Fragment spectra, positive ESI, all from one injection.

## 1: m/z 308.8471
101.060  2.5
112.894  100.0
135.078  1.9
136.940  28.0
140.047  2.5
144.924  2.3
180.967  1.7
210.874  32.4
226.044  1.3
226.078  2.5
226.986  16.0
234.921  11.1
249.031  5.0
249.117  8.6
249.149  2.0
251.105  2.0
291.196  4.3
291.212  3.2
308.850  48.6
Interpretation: Reads as inorganic or metal-containing ion. Elutes at 28 s.

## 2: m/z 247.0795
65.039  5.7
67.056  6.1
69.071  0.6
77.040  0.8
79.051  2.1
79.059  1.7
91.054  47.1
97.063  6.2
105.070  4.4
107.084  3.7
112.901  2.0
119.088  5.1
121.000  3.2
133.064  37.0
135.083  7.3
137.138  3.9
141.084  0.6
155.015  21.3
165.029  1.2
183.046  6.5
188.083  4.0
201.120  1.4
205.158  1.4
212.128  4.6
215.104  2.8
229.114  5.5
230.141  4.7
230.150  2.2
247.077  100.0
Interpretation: Best ion formula, uncertain: C14H15O2S+. Elutes at 35 s.
Ranked candidates for C14H14O2S [M+H]+: 1-methyl-4-(4-methylphenyl)sulfonylbenzene, Cc1ccc(S(=O)(=O)c2ccc(C)cc2)cc1 38% | other 62%

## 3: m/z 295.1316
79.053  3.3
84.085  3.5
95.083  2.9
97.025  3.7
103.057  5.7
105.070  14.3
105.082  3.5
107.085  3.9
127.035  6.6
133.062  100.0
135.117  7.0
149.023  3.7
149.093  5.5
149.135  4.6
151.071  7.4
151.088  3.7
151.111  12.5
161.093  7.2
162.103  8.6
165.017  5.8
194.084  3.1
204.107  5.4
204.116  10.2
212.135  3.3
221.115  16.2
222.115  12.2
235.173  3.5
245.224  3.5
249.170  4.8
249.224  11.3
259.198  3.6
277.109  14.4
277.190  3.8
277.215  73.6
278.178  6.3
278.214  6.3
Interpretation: Best ion formula, uncertain: C19H19O3+. This spectrum alone may not be enough to confirm it. Elutes at 51 s.

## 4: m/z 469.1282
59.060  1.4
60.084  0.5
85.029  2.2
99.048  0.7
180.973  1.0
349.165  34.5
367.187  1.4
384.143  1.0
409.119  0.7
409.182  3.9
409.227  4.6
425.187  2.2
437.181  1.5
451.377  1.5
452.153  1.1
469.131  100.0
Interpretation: By mass alone: 85.029 C4H5O2+. Formula candidates: C20H25N2O9S+, score 0.09. Elutes at 87 s.

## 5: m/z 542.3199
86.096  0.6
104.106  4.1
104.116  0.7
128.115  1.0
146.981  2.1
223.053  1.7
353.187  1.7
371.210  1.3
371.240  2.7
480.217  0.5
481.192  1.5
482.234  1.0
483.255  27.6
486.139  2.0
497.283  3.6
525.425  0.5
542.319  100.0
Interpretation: Ion formula C26H50NNaO7P+; adduct and structure open. A better scan would help confirm this. Elutes at 90 s.

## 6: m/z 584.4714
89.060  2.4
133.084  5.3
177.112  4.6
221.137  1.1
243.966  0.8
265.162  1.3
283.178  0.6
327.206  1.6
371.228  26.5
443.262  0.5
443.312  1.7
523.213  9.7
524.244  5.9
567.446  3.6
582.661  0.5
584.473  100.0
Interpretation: Tentatively CCCCCCCCCCCCCCOCCOCCOCCOCCOCCOCCOCCOCCO or a related isomer (C30H62O9, [M+NH4]+). Elutes at 135 s.
Ranked candidates for C30H62O9 [M+NH4]+: CCCCCCCCCCCCCCOCCOCCOCCOCCOCCOCCOCCOCCO 43% | CCCCCCCCCCCCC(C)OCCOCCOCCOCCOCCOCCOCCOCCO (in silico) 5% | other 52%

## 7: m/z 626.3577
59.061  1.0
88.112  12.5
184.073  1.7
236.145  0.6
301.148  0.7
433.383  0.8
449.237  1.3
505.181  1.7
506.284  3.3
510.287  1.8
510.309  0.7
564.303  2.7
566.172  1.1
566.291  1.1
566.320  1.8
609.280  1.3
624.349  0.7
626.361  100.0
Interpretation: By mass alone: 88.112 C5H14N+, 59.061 C2H7N2+. Elutes at 181 s.

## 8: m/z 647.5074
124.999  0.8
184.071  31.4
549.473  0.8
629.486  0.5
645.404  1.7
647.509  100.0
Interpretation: Best ion formula, uncertain: C35H72N2O6P+. A better scan would help confirm this. Elutes at 270 s.

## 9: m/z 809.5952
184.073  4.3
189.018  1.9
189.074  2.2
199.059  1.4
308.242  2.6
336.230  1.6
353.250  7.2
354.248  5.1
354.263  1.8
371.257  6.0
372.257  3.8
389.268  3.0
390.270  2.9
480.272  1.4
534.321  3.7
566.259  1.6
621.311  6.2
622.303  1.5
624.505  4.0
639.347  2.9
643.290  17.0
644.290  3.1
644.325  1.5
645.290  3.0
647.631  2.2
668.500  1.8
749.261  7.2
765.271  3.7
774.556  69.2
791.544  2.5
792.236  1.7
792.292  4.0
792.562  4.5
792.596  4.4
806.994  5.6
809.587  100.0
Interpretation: Losses from the precursor: H2O + NH3 to 774.556. Best ion formula, uncertain: C46H82NO10+. The selected precursor is its M+1 isotope peak. Elutes at 285 s.

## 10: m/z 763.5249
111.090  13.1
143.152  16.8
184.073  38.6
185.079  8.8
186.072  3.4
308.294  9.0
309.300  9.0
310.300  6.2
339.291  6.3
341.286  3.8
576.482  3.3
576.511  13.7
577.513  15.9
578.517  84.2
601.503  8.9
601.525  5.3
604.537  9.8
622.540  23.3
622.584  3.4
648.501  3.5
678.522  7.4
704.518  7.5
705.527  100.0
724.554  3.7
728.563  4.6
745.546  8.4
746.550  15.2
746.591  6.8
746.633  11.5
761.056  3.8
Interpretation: Peaks explained: 622.540 C38H72NO5+, 576.511 C33H71NO4P+, 184.073 C5H15NO4P+, 111.090 C6H11N2+. Tentatively the lipid PS 33:2 (C39H72NO10P, [M+NH4]+). Elutes at 328 s.

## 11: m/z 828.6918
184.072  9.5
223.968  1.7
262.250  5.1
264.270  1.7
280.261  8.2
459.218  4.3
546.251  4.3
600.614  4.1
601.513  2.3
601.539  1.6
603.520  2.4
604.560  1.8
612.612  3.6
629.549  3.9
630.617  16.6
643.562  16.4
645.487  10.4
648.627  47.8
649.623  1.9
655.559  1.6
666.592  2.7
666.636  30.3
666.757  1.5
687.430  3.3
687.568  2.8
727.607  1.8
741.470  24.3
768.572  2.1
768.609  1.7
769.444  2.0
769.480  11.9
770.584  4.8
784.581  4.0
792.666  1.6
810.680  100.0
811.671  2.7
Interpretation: Losses from the precursor: H2O to 810.680, C6H10O5 to 666.636, C6H12O6 to 648.627. C48H94NO9+; most likely C48H93NO9 as [M+H]+. No structure assigned. Elutes at 394 s.

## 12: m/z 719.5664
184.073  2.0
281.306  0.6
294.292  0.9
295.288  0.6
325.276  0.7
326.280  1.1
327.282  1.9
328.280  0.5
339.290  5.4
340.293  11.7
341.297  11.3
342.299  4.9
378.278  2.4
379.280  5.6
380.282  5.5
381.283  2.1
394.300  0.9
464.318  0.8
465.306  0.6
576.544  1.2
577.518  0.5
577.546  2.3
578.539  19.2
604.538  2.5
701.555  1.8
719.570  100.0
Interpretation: Formula candidates: C39H80N2O7P+, score 0.32. Elutes at 453 s.

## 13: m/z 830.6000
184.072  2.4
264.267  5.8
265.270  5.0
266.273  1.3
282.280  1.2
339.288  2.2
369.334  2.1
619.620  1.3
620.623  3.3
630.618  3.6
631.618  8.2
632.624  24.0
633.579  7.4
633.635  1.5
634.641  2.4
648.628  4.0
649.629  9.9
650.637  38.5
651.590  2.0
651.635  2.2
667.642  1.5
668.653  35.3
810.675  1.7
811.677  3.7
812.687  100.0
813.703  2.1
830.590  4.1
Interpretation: Ion formula C47H86NNaO7P+; adduct and structure open. This ion alone may not settle the call. Elutes at 492 s.

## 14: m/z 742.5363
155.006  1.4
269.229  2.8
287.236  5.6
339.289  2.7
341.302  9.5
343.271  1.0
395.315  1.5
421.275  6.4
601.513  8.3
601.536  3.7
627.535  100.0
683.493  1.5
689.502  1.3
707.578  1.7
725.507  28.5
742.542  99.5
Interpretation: Losses from the precursor: NH3 to 725.507. Formula candidates: C39H78NNaO8P+, score 0.50. Elutes at 528 s.

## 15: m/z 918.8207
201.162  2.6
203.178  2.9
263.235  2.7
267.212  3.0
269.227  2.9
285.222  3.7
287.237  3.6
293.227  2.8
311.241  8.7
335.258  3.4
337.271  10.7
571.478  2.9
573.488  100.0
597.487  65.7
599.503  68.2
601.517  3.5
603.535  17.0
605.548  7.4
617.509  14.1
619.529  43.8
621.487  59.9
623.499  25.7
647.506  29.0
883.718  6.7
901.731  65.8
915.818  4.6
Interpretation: Best ion formula, uncertain: C57H108NO7+. Elutes at 590 s.

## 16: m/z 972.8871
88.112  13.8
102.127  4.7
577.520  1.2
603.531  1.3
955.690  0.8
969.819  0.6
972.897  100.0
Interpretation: Best ion formula, uncertain: C62H116NO6+. The selected precursor is its M+2 isotope peak. Elutes at 632 s.

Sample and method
Organism or sample type: Mus musculus
Strain: C57BL/6
Material: sciatic nerve
Time: 24 weeks of age
Treatment: high-fat diet, diet reversed to control
Project: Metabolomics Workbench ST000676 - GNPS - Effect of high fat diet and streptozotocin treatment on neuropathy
